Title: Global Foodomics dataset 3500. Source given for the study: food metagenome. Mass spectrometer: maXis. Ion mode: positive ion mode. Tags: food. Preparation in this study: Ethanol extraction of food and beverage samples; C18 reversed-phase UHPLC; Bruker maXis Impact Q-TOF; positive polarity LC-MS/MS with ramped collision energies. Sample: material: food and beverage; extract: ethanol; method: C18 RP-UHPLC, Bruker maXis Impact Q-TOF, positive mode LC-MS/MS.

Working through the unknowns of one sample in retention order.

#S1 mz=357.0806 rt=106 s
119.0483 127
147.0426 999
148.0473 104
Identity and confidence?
[M+H]+ of C15H16O10, probably Coumaroyl + C6H9O8, O=C(C=Cc1ccc(O)cc1)OC(C(=O)O)C(O)C(O)C(O)C(=O)O.
Candidates for C15H16O10 [M+H]+, with the chance of each: Coumaroyl + C6H9O8, O=C(C=Cc1ccc(O)cc1)OC(C(=O)O)C(O)C(O)C(O)C(=O)O 0.81; none of these 0.19

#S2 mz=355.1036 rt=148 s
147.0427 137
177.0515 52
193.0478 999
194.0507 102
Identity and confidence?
[M+H]+ of C16H18O9; a weak lead is Scopolin, COc1cc2ccc(=O)oc2cc1OC1OC(CO)C(O)C(O)C1O or something close to it.
Candidates for C16H18O9 [M+H]+, with the chance of each: Scopolin, COc1cc2ccc(=O)oc2cc1OC1OC(CO)C(O)C(O)C1O 0.62; Magnolioside, COc1cc2oc(=O)ccc2cc1OC1OC(CO)C(O)C(O)C1O 0.05; none of these 0.33

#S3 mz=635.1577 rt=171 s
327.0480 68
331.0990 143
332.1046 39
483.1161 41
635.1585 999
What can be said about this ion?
Ion C27H32NaO16+, likely [M+Na]+ of C27H32O16; structure open.
Candidates for C27H32O16 [M+Na]+, with the chance of each: COc1cc2c(=O)c3c(O)c(OC)c(OC4OC(CO)C(O)C(O)C4OC4OC(C)C(O)C(O)C4O)cc3oc2cc1O 0.11; CC1OC(OCC2OC(OC3=C(c4ccc(O)c(O)c4)Oc4cc(O)cc(O)c4C3O)C(O)C(O)C2O)C(O)C(O)C1O 0.09; CC1OC(OCC2OC(Oc3cc(O)c4c(c3)OC(c3ccc(O)c(O)c3)C(O)C4=O)C(O)C(O)C2O)C(O)C(O)C1O 0.05; none of these 0.75

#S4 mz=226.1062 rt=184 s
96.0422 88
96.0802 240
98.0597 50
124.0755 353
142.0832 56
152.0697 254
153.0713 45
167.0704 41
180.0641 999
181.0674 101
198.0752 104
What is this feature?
Losses from the precursor: C2H6O to 180.0641. Small ions: 152.0697 C8H10NO2+, 124.0755 C7H10NO+, 96.0802 C6H10N+. Ranked ion formulas (unconfirmed): C11H16NO4+ 0.32.

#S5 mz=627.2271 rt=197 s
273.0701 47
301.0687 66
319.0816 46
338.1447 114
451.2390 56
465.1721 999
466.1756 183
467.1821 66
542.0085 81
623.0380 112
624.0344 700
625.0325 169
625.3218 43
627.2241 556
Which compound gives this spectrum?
Losses from the precursor: C6H10O5 to 465.1721. Composition C27H40NaO15+; not identified further. Another ion of the same compound would help confirm this.

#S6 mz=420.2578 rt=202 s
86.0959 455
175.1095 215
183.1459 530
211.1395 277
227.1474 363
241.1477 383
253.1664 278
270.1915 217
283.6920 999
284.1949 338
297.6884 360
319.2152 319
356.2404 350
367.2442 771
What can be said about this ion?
Losses from the precursor: CH2O2 + H2O to 356.2404. Small ions: 86.0959 C5H12N+.

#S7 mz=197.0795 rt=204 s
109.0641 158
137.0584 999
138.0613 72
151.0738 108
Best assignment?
Losses from the precursor: CH2O2 to 151.0738, C2H4O2 to 137.0584. Ion C10H13O4+, likely [M+H]+ of C10H12O4; structure open.

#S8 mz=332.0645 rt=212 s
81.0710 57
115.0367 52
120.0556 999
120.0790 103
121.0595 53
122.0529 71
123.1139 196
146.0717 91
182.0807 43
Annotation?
Ranked ion formulas (unconfirmed): C11H15N3O7P+ 0.56; C12H15ClN3O6+ 0.10. If right, neutral C11H14N3O7P, [M+H]+.

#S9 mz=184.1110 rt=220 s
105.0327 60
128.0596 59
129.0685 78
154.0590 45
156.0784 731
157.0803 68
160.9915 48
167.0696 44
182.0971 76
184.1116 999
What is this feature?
Losses from the precursor: C2H4 to 156.0784. Small ions: 129.0685 C10H9+.

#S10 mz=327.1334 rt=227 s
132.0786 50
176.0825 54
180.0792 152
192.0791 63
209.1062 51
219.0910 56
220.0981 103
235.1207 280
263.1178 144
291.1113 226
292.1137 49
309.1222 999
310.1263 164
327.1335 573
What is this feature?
Losses from the precursor: H2O to 309.1222, 2 H2O to 291.1113. Ion C18H19N2O4+, likely [M+H]+ of C18H18N2O4; structure open.

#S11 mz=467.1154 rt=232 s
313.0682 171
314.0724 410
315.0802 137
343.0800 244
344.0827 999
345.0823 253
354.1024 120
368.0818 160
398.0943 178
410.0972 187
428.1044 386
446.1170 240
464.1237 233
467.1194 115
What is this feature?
Unknown.

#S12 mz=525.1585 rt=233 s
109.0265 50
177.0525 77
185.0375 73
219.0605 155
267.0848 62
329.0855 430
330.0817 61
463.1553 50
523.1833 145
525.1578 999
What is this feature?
Ion C22H30NaO13+, likely [M+Na]+ of C22H30O13; structure open. Likely class: Saccharolipids.
Candidates for C22H30O13 [M+Na]+, with the chance of each: COc1cc(C(C)=O)cc(OC)c1OC1OC(COC(=O)CC(C)(O)CC(=O)O)C(O)C(O)C1O (in silico) 0.06; COc1cc(CCC(=O)O)ccc1OC1OC(COC(=O)CC(C)(O)CC(=O)O)C(O)C(O)C1O (in silico) 0.05; COc1cc(C2OC2CO)ccc1OC1OC(COC(=O)CC(C)(O)CC(=O)O)C(O)C(O)C1O (in silico) 0.03; none of these 0.86

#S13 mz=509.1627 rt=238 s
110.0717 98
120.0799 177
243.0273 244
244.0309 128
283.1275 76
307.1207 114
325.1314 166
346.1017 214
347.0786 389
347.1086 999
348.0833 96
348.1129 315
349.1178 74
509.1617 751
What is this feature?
Losses from the precursor: C6H10O5 to 347.1086. Small ions: 120.0799 C8H10N+.

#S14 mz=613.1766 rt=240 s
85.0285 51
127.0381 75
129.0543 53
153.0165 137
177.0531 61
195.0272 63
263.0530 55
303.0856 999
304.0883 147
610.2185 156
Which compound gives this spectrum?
[M+H]+ of C27H32O16; a weak lead is COc1ccc(C2CC(=O)c3c(O)cc(OC4OC(COC5OC(O)C(O)C(O)C5O)C(O)C(O)C4O)cc3O2)cc1O or something close to it. Likely class: Flavonoids.
Candidates for C27H32O16 [M+H]+, with the chance of each: COc1ccc(C2CC(=O)c3c(O)cc(OC4OC(COC5OC(O)C(O)C(O)C5O)C(O)C(O)C4O)cc3O2)cc1O 0.18; COc1cc(C2CC(=O)c3c(O)cc(OC4OC(COC5OC(O)C(O)C(O)C5O)C(O)C(O)C4O)cc3O2)ccc1O 0.09; none of these 0.73

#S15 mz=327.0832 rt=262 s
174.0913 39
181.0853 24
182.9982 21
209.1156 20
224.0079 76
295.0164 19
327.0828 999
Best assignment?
Best ion formula, uncertain: C16H16NaO6+.

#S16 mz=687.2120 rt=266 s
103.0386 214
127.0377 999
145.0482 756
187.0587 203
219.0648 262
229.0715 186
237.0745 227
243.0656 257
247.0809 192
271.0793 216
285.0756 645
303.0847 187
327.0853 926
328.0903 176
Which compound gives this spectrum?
Best ion formula, uncertain: C30H39O18+.

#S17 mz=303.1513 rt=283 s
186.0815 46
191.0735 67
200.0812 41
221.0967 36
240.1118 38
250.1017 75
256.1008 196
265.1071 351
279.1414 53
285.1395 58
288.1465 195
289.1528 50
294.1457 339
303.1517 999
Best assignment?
Losses from the precursor: H2O to 285.1395.

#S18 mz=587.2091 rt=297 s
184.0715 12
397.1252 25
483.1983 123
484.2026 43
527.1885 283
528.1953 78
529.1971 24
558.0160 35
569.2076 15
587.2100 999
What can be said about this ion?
Best ion formula, uncertain: C28H36NaO12+.

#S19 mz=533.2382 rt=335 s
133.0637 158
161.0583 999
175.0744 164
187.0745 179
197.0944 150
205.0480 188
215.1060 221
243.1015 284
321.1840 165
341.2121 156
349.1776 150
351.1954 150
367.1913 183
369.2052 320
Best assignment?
[M+H]+ of C28H36O10; a weak lead is Nomilinic acid, CC(=O)OC(CC(=O)O)C1(C)C(C(C)(C)O)CC(=O)C2(C)C1CCC1(C)C(c3ccoc3)OC(=O)C3OC312 or something close to it.
Candidates for C28H36O10 [M+H]+, with the chance of each: Nomilinic acid, CC(=O)OC(CC(=O)O)C1(C)C(C(C)(C)O)CC(=O)C2(C)C1CCC1(C)C(c3ccoc3)OC(=O)C3OC312 0.30; CC(=O)OC(C)(C)C1C(=O)CC2(C)C(CCC3(C)C(c4ccoc4)OC(=O)C4OC432)C1(C)C(O)CC(=O)O 0.06; CC(=O)OC1CC2C(C)(C)OC(=O)CC(O)C2(C)C2C(O)CC3(C)C(c4ccoc4)OC(=O)C4OC43C12C 0.05; none of these 0.59

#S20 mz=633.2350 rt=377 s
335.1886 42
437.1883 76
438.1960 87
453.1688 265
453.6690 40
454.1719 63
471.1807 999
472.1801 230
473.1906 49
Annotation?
Losses from the precursor: C6H10O5 to 471.1807, C6H12O6 to 453.1688.

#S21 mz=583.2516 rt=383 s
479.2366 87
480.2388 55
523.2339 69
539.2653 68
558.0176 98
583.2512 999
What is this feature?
Composition C30H40NaO10+; not identified further.

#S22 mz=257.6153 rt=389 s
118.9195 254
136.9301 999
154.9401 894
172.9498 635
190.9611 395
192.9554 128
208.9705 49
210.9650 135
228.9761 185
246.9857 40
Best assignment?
Reads as inorganic or metal-containing ion.

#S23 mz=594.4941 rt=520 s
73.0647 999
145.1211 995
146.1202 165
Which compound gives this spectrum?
Best ion formula, uncertain: C32H68NO8+.

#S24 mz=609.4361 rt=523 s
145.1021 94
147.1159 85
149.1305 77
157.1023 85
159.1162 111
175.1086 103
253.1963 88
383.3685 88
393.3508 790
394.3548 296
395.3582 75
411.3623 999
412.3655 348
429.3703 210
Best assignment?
Losses from the precursor: C6H12O6 to 429.3703. Small ions: 159.1162 C12H15+, 147.1159 C11H15+.

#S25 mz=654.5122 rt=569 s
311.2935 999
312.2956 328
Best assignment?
[M+NH4]+ of C34H68O10; probably CCCCCCCCCCCCCCCCCC(=O)OCCOCCOCCOCCOCCOCCOCCOCCO or a near isomer.
Candidates for C34H68O10 [M+NH4]+, with the chance of each: CCCCCCCCCCCCCCCCCC(=O)OCCOCCOCCOCCOCCOCCOCCOCCO 0.73; none of these 0.27

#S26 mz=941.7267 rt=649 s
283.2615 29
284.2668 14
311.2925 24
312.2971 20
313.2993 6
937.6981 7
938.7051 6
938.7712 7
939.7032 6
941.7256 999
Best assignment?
Best ion formula, uncertain: C52H102NaO12+. Another ion of the same compound would help confirm this.

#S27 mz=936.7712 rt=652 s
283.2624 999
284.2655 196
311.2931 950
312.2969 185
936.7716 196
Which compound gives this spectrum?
[M+NH4]+ of C52H102O12; probably CCCCCCCCCCCCCCCCCC(=O)OCCOCCOCCOCCOCCOCCOCCOCCOCCOC(=O)CCCCCCCCCCCCCCC or a near isomer. Likely class: Glycerolipids.
Candidates for C52H102O12 [M+NH4]+, with the chance of each: CCCCCCCCCCCCCCCCCC(=O)OCCOCCOCCOCCOCCOCCOCCOCCOCCOC(=O)CCCCCCCCCCCCCCC 0.75; none of these 0.25

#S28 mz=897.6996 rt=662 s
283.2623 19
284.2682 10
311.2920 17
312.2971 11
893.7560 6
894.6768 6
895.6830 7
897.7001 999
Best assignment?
[M+Na]+ of C50H98O11; a weak lead is CCCCCCCCCCCCCCCCCC(=O)OCCOCCOCCOCCOCCOCCOCCOCCOC(=O)CCCCCCCCCCCCCCC or something close to it. Another ion of the same compound would help confirm this.

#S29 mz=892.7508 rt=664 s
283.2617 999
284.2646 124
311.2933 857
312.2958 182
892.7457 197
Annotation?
[M+NH4]+ of C50H98O11; probably CCCCCCCCCCCCCCCCCC(=O)OCCOCCOCCOCCOCCOCCOCCOCCOC(=O)CCCCCCCCCCCCCCC or a near isomer. Likely class: Glycerolipids.
Candidates for C50H98O11 [M+NH4]+, with the chance of each: CCCCCCCCCCCCCCCCCC(=O)OCCOCCOCCOCCOCCOCCOCCOCCOC(=O)CCCCCCCCCCCCCCC 0.75; none of these 0.25

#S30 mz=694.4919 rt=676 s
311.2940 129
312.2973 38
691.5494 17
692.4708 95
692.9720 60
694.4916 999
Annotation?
Best ion formula, uncertain: C38H70NaO9+. The selected precursor is its M+1 isotope peak.
